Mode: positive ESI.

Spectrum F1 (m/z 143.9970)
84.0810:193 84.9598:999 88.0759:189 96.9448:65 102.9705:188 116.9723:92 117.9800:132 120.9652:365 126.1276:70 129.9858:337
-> Reads as inorganic or metal-containing ion. (p = 0.65). Retention time: 158 s.

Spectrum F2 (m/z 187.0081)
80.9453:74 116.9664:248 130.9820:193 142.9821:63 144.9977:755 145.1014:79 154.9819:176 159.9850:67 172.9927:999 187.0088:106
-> Mass differences fit CH4O to 154.9819, C2H2O to 144.9977. Retention time: 157 s.

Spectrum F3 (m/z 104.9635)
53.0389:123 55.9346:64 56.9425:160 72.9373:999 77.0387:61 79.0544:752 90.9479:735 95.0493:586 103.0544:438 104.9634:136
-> Likely iron adduct ion: FeCH5O2+. (p = 0.97). Retention time: 160 s.

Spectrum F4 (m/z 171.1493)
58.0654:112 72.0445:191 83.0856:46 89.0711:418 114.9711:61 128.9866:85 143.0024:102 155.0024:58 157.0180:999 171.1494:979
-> Ion formula probably C9H19N2O+. Retention time: 159 s.

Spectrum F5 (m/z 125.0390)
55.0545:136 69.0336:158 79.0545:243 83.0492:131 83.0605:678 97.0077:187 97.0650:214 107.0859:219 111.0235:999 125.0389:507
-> Mass differences fit C2H4 to 97.0077. Retention time: 159 s.

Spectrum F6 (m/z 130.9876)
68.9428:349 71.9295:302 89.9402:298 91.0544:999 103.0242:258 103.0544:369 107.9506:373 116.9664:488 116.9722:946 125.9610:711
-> Reads as inorganic or metal-containing ion. (p = 0.80). Retention time: 160 s.

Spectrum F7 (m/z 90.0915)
55.0545:62[C4H7+ loss of H2O + NH3] 58.0290:414 59.0494:146[C3H7O+ loss of CH5N] 60.0447:92[C2H6NO+ loss of C2H6] 70.0654:47 72.0446:123 72.0809:999[C4H10N+ loss of H2O] 73.0479:26 73.0524:109 90.0916:737[C4H12NO+ (precursor)]
-> Likely Dimethylethanolamine, CN(C)CCO (C4H11NO, [M+H]+). Class: Organonitrogen compounds. (p = 0.76). Retention time: 156 s.
Candidates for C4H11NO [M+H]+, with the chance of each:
Dimethylethanolamine, CN(C)CCO: 0.76
something else: 0.24

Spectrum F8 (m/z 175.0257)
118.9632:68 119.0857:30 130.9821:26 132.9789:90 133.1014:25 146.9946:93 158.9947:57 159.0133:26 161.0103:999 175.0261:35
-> Likely calcium adduct ion: CaC3H12O4Na+. (p = 0.62). Retention time: 159 s.

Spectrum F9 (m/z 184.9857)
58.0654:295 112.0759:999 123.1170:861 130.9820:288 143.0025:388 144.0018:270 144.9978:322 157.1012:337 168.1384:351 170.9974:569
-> Reads as inorganic or metal-containing ion. A better scan would help confirm this. (p = 0.78). Retention time: 159 s.

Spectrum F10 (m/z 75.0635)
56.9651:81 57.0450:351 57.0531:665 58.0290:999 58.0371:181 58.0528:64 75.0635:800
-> Ion formula C3H8NO+; adduct and structure open. The selected precursor is its M+1 isotope peak. Retention time: 155 s.

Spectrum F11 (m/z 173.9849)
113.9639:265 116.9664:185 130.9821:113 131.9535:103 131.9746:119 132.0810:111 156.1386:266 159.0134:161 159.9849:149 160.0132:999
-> Likely iron adduct ion: FeC4H8NO3+. A better scan would help confirm this. (p = 0.95). Retention time: 157 s.

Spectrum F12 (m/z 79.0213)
61.0109:217[C2H5S+ loss of H2O] 62.0187:52 62.9901:22 63.9979:632 79.0213:999[C2H7OS+ (precursor)]
-> C2H6OS, seen as [M+H]+; assigned to Dimethyl sulfoxide, C[S+](C)[O-]. (p = 0.90). Retention time: 156 s.
Candidates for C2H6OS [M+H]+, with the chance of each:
Dimethyl sulfoxide, C[S+](C)[O-]: 0.90
something else: 0.10

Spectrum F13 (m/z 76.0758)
53.0025:41 56.0498:20 58.0290:39 58.0654:879[C3H8N+ loss of H2O] 59.0369:347 59.0494:999[C3H7O+ loss of NH3] 76.0759:795[C3H10NO+ (precursor)]
-> Likely formula C3H9NO ([M+H]+, ion C3H10NO+). Class: Organonitrogen compounds. (p = 1.00). Retention time: 157 s.
Candidates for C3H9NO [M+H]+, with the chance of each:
Alaninol, CC(N)CO: 0.37
3-Amino-1-propanol, NCCCO: 0.06
1-Amino-2-propanol, CC(O)CN: 0.04
something else: 0.53

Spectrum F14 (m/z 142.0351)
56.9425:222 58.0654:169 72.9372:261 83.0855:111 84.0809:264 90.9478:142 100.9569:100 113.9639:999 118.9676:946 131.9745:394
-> No confident match or formula. Retention time: 159 s.

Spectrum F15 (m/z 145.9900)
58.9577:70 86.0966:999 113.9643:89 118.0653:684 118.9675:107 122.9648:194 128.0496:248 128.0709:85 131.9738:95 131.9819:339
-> No confident match or formula. Retention time: 157 s.

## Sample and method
Mass spectrometer: Q Exactive HF
Preparation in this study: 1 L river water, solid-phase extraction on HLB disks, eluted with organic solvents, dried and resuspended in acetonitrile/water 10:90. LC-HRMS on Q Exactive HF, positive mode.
Sample: setting: river, Luxembourg monitoring; method: LC-HRMS Q Exactive HF, positive mode; extract: solid-phase extraction (HLB disk), acetonitrile/water 10:90; material: river surface water
Dataset: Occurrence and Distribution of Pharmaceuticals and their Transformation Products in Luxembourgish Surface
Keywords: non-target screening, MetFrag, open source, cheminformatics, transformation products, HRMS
